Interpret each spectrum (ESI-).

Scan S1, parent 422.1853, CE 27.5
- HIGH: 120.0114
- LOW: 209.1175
Ion formula probably C18H32NO8S-.

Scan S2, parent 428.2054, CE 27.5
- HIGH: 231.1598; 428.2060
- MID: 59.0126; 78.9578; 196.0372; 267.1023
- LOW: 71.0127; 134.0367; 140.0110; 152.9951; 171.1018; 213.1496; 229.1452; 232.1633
Unassigned.

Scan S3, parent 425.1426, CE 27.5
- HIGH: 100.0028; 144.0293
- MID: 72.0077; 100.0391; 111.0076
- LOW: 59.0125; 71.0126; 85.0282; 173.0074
Unassigned.

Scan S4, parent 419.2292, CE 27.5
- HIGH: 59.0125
Ranked ion formulas (unconfirmed): C21H31N4O5-, score 0.17.

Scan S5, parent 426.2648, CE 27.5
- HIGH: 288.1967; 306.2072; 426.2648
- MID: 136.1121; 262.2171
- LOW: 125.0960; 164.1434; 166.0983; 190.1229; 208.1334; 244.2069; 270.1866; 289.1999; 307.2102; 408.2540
Ion formula probably C26H36NO4-.

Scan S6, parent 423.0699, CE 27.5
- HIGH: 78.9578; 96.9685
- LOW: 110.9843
Likely inorganic or metal-containing ion.

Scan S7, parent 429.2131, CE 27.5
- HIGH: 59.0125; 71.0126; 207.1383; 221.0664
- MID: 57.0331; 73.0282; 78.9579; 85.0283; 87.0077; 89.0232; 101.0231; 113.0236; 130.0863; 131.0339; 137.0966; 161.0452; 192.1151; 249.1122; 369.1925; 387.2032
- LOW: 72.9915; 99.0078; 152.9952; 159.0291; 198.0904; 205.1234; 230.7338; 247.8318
Ion formula probably C21H33O9-.

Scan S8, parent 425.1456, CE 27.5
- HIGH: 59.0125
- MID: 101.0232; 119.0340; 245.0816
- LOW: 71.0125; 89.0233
Ion formula probably C20H25O10-.

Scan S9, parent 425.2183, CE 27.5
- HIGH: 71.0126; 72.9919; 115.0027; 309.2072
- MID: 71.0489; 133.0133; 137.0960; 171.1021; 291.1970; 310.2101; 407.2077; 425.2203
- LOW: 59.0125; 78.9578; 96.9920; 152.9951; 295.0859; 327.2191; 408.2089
Ranked ion formulas (unconfirmed): C23H29N4O4-, score 0.13.

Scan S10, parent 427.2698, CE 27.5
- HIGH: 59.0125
Likely formula C23H40O7 ([M-H]-, ion C23H39O7-).

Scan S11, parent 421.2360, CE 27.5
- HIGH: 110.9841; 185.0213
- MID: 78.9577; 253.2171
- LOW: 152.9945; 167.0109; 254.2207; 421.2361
Ion formula probably C20H38O7P-. The call may need more than this one scan.

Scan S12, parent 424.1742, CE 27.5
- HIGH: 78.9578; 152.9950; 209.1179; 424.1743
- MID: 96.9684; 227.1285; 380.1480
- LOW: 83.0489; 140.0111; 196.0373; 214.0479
Ion formula probably C17H31NO9P-.

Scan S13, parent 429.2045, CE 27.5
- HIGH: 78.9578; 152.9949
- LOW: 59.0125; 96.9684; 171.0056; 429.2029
Ion formula probably C21H34O7P-.

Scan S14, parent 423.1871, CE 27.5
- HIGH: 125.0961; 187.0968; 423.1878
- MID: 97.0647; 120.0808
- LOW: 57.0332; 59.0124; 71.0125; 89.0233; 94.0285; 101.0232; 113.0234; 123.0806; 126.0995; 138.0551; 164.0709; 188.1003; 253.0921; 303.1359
Ranked ion formulas (unconfirmed): C19H27N4O7-, score 0.09.

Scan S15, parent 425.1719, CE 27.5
- HIGH: 93.0333; 269.1295 [C16H17N2O2-]; 287.1400 [C16H19N2O3-]; 319.1299 [C16H19N2O5-]; 425.1716 [C23H25N2O6- precursor]
- MID: 59.0125; 201.1026; 229.0979 [C13H13N2O2-]; 241.1344 [C15H17N2O-]; 301.1190; 320.1334
- LOW: 120.0808; 122.0602; 124.0395; 136.0394; 138.0550; 213.1029; 225.1016; 229.1338; 239.1190 [C15H15N2O-]; 240.1261; 241.0971; 251.1187 [C16H15N2O-]; 254.1060; 257.1289; 270.1324; 288.1435; 289.1201 [C15H17N2O4-]
Ion formula probably C23H25N2O6-.

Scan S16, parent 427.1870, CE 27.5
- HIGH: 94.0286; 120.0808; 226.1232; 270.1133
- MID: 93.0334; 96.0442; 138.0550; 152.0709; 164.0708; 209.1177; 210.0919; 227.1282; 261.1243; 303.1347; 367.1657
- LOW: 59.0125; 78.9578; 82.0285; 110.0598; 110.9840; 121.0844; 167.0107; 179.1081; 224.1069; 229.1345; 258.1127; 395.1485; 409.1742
Ion formula probably C23H27N2O6-.

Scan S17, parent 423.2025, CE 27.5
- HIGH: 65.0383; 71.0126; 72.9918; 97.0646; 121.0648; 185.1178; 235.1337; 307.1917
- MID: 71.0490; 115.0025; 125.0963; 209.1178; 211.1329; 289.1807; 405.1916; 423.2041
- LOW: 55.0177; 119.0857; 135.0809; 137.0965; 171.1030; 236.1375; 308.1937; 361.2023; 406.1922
Composition C22H31O8-; not identified further.

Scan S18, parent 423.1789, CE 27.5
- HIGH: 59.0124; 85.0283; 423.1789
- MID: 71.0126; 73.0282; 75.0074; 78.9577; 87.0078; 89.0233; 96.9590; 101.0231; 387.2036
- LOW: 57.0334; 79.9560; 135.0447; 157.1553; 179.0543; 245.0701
Neutral losses: HCl to 387.2036.

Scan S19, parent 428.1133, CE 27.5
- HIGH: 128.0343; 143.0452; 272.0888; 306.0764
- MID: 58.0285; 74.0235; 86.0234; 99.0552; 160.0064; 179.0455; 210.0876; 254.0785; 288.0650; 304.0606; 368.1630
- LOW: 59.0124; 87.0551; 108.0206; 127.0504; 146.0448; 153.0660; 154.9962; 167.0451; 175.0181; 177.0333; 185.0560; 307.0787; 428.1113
Likely formula C17H23N3O8S ([M-H]-, ion C17H22N3O8S-).

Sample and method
Species named by the depositors: Cucurbita moschata
Acquired on: Q Exactive
Title: Reference metabolome of Cucurbita moschata, several tissues, redundant spectra removed
